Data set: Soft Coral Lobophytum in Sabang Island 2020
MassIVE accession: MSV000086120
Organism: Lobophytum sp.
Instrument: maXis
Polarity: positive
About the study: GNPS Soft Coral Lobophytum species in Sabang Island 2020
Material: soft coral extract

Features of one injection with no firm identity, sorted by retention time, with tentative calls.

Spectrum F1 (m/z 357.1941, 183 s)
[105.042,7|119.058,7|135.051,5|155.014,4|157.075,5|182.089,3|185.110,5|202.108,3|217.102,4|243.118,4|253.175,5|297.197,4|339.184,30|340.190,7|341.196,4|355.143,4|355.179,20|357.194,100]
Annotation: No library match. Candidate ion formulas, none certain: C17H30N2O4P+ (score 0.51, explains 42%). If right, neutral C17H29N2O4P, [M+H]+. Under C17H30N2O4P+: peaks explained: 339.184 C17H28N2O3P+, 157.075 C10H9N2+. Losses from the precursor: H2O to 339.184.

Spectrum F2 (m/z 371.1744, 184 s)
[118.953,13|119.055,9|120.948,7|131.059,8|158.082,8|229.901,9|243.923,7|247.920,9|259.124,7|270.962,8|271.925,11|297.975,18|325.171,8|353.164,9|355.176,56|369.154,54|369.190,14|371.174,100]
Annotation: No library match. Formula: undetermined. Losses from the precursor: H2O to 353.164. Fragments with one fitting formula: 158.082 C7H12NO3+.

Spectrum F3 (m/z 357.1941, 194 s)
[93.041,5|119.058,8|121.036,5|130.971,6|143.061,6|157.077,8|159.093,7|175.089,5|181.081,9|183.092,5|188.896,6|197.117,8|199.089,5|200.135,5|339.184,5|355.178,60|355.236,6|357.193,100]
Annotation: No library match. Candidate ion formulas, none certain: C17H30N2O4P+ (score 0.59, explains 38%). If right, neutral C17H29N2O4P, [M+H]+. Under C17H30N2O4P+: fragments: 339.184 C17H28N2O3P+, 183.092 C12H11N2+, 143.061 C9H7N2+.

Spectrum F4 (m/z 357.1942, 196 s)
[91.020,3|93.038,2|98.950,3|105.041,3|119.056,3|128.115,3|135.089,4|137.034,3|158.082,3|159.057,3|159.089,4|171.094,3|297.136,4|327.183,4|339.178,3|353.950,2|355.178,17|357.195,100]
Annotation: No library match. Candidate ion formulas, none certain: C17H30N2O4P+ (score 0.13, explains 37%). Losses from the precursor: CH2O to 327.183.

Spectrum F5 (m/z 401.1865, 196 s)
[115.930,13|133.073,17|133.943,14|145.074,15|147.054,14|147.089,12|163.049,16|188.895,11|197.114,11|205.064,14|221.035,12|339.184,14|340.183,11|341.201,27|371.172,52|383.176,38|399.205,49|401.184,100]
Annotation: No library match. Formula: undetermined. Losses from the precursor: H2O to 383.176.

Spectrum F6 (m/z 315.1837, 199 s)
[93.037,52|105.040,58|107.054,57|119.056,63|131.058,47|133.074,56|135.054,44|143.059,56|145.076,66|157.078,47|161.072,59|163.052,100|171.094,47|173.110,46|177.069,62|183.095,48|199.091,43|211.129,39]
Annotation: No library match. Formula: undetermined. Fragments with one fitting formula: 145.076 C9H9N2+.

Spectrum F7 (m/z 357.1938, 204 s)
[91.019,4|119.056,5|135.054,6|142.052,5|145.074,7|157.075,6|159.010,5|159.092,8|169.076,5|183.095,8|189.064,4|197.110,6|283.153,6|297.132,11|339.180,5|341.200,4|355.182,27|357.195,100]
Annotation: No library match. Formula: undetermined. Fragments with one fitting formula: 169.076 C11H9N2+, 159.092 C10H11N2+.

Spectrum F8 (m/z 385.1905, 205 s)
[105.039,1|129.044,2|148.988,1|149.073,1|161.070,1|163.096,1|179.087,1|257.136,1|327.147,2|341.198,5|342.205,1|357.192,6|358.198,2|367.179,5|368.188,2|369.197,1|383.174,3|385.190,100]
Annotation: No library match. Formula: undetermined. Losses from the precursor: H2O to 367.179. Fragments with one fitting formula: 129.044 C8H5N2+.

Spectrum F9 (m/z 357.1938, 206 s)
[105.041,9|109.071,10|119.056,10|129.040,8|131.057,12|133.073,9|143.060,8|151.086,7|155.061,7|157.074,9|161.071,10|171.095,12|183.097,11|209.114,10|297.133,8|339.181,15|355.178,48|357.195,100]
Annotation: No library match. Formula: undetermined. Fragments with one fitting formula: 143.060 C9H7N2+.

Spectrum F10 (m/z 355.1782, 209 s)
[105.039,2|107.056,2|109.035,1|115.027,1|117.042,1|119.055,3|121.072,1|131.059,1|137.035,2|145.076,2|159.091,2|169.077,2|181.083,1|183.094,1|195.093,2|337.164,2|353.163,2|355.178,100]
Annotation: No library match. Formula: undetermined. Fragments with one fitting formula: 145.076 C9H9N2+.

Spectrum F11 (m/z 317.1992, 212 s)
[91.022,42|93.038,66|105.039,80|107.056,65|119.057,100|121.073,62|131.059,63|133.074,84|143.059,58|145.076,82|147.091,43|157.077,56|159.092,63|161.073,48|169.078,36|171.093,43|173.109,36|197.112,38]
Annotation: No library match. Formula: undetermined. Fragments with one fitting formula: 159.092 C10H11N2+, 147.091 C9H11N2+, 145.076 C9H9N2+.

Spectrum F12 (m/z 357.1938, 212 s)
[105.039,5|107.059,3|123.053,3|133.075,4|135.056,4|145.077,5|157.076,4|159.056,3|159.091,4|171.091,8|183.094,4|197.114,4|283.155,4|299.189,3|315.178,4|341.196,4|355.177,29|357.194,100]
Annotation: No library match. Candidate ion formulas, none certain: C17H30N2O4P+ (score 0.42, explains 35%). Fragments with one fitting formula: 159.091 C10H11N2+, 157.076 C10H9N2+.

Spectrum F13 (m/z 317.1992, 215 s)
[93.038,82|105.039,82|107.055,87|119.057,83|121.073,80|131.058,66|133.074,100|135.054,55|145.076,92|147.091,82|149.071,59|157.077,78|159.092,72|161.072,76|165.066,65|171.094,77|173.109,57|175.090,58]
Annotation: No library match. Formula: undetermined. Fragments with one fitting formula: 145.076 C9H9N2+.

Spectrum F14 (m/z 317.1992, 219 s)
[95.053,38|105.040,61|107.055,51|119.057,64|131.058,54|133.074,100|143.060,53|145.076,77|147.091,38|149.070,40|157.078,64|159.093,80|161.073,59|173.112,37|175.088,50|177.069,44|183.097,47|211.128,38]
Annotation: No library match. Formula: undetermined. Fragments with one fitting formula: 147.091 C9H11N2+, 145.076 C9H9N2+, 143.060 C9H7N2+.

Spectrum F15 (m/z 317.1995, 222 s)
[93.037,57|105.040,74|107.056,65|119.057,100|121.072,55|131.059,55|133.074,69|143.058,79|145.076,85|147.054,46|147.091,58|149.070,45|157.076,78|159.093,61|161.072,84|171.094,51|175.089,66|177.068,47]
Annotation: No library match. Formula: undetermined. Fragments with one fitting formula: 157.076 C10H9N2+, 145.076 C9H9N2+.

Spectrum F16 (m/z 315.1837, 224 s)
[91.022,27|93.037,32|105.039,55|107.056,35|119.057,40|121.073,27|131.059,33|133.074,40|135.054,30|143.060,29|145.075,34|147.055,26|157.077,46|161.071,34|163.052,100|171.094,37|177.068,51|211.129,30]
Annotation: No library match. Formula: undetermined. Fragments with one fitting formula: 143.060 C9H7N2+.

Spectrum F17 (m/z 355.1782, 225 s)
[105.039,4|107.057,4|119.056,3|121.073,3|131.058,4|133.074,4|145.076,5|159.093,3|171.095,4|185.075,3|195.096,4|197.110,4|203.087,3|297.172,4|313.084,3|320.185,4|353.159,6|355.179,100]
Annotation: Tentative composition C16H24FN4O4+.
Peak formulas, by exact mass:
- 145.076: C9H9N2+
- 159.093: C7H12FN2O+
- 185.075: C13H10F+
- 203.087: C13H12FO+
- 297.172: C14H22FN4O2+ loss of C2H2O2
- 320.185: C16H24N4O3+•
- 355.179: C16H24FN4O4+ (precursor)

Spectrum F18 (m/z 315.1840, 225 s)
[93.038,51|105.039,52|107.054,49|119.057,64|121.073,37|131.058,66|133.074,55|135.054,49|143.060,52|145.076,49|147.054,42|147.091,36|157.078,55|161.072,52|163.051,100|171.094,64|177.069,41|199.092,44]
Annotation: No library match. Formula: undetermined. Fragments with one fitting formula: 145.076 C9H9N2+, 143.060 C9H7N2+.

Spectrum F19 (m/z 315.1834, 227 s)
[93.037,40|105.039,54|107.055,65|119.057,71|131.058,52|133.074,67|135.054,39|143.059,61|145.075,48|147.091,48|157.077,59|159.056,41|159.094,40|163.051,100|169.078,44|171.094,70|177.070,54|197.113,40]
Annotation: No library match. Formula: undetermined. Fragments with one fitting formula: 147.091 C9H11N2+.

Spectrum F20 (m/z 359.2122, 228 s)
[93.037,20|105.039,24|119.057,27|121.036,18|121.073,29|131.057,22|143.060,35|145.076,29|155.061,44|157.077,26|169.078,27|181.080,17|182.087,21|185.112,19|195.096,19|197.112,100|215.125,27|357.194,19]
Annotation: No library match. Formula: undetermined. Fragments with one fitting formula: 145.076 C9H9N2+.

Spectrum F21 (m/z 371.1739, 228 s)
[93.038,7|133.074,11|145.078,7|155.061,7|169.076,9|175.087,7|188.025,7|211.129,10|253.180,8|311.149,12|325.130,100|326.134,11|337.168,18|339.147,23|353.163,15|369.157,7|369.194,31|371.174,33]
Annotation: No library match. Formula: undetermined. Losses from the precursor: H2O to 353.163, CH4O to 339.147.

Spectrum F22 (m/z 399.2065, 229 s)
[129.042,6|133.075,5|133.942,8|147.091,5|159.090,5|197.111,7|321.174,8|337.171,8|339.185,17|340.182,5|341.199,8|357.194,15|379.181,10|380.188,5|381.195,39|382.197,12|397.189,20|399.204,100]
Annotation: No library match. Candidate ion formulas, none certain: C18H31N4O4S+ (score 0.13, explains 62%). Losses from the precursor: H2O to 381.195, C2H4O2 to 339.185. Fragments with one fitting formula: 147.091 C9H11N2+.

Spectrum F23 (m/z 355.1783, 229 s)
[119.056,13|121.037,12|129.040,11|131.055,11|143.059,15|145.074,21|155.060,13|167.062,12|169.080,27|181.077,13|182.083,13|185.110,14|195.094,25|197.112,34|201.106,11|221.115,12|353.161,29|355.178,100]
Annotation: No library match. Formula: undetermined.

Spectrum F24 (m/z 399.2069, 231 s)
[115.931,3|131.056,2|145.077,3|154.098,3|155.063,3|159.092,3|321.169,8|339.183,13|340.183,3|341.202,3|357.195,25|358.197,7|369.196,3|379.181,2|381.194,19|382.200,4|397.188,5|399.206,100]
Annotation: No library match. Formula: undetermined. Losses from the precursor: CH2O to 369.196, C2H2O to 357.195. Fragments with one fitting formula: 159.092 C10H11N2+, 154.098 C7H12N3O+.

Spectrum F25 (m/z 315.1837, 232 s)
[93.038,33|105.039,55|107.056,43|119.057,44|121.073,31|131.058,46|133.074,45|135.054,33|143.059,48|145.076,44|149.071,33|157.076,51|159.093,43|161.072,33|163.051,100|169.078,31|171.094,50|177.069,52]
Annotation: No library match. Formula: undetermined. Fragments with one fitting formula: 157.076 C10H9N2+, 145.076 C9H9N2+.
